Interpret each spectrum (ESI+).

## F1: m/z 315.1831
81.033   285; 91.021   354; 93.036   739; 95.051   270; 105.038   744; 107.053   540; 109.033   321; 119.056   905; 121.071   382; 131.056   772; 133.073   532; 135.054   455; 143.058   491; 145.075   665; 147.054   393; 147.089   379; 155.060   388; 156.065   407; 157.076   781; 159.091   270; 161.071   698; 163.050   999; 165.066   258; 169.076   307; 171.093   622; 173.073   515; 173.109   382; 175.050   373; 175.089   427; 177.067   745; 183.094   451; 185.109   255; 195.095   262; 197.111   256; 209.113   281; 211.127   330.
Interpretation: Low-mass fragments fit 157.076 C10H9N2+. It comes off at 5.0 min.

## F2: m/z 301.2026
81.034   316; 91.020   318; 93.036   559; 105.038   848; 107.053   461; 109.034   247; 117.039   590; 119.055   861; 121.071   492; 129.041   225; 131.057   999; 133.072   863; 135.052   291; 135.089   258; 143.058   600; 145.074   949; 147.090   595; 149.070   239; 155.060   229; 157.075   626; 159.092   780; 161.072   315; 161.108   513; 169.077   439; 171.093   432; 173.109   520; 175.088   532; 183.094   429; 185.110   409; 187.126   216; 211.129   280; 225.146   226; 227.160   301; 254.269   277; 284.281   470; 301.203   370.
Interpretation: Low-mass fragments fit 161.108 C10H13N2+, 159.092 C10H11N2+, 157.075 C10H9N2+, 81.034 C5H5O+. Often a marker: 159.092 (tryptophan immonium); isomers are possible. It comes off at 5.2 min.

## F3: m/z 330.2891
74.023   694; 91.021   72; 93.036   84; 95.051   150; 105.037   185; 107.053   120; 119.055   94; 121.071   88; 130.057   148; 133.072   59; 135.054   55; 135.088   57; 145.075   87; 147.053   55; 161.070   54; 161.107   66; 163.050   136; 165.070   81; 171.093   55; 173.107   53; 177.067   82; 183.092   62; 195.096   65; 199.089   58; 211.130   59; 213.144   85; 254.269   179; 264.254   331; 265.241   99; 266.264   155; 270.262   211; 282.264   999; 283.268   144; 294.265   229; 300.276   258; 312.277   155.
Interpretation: Precursor loses H2O to 312.277. Low-mass fragments fit 173.107 C11H13N2+, 161.107 C10H13N2+. It comes off at 5.2 min.

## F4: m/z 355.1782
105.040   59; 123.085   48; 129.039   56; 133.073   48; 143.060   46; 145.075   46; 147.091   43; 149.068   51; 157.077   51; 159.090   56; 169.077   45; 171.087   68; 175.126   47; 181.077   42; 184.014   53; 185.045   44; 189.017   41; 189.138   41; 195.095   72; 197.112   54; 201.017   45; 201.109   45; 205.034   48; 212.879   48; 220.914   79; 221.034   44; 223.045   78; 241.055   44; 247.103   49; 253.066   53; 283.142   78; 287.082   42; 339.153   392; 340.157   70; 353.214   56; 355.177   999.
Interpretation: Low-mass fragments fit 171.087 C6H11N4O2+, 143.060 C9H7N2+. It comes off at 5.0 min.

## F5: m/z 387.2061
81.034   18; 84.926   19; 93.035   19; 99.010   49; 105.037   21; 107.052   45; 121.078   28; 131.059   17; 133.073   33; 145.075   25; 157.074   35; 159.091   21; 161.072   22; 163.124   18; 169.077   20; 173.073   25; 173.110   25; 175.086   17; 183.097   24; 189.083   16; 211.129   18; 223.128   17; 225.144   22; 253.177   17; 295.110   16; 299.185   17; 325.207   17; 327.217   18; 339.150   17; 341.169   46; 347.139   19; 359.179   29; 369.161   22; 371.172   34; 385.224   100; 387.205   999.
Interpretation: Low-mass fragments fit 159.091 C10H11N2+, 81.034 C5H5O+. Often a marker: 159.091 (tryptophan immonium); isomers are possible. It comes off at 5.1 min.

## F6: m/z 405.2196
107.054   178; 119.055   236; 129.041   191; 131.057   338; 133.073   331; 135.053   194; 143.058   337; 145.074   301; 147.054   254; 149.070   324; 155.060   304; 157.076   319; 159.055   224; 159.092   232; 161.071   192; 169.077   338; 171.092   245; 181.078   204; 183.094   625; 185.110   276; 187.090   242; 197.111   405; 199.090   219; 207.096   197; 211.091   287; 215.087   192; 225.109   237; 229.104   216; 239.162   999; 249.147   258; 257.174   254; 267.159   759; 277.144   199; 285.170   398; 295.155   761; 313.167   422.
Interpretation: Low-mass fragments fit 171.092 C11H11N2+, 159.092 C10H11N2+, 157.076 C10H9N2+. Often a marker: 159.092 (tryptophan immonium); isomers are possible. It comes off at 5.2 min.

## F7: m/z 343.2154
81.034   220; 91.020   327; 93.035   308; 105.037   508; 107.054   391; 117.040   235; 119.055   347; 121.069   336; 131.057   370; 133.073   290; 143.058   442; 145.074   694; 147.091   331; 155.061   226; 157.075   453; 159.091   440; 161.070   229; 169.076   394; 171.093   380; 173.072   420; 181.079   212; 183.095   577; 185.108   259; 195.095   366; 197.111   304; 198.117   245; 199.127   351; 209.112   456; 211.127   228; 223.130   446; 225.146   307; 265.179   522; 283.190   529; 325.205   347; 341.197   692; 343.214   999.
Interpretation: Precursor loses H2O to 325.205. Low-mass fragments fit 159.091 C10H11N2+, 155.061 C10H7N2+, 81.034 C5H5O+. Often a marker: 159.091 (tryptophan immonium); isomers are possible. It comes off at 5.0 min.

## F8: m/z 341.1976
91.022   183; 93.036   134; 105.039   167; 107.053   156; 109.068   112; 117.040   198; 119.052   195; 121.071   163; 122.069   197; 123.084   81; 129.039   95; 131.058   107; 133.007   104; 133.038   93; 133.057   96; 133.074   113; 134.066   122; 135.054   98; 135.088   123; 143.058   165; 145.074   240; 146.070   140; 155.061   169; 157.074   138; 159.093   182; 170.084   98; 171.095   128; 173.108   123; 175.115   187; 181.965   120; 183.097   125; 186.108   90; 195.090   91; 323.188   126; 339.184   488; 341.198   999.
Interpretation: Low-mass fragments fit 173.108 C11H13N2+, 155.061 C10H7N2+. It comes off at 5.3 min.

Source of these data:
Species: Sarcophyton glaucum
Instrument: maXis
Preparation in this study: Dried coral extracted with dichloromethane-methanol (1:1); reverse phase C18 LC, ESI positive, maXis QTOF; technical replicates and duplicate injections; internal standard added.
Latitude and longitude as deposited: 7.08 N, 134.26 E
Material: soft coral crude extract
Setting: Turtle Cove
Strain: S. glaucum clade D
Extract: dichloromethane-methanol (1:1)
Method: C18 reverse phase, ESI positive, maXis
Study: Sarcophyton coral samples from Palau
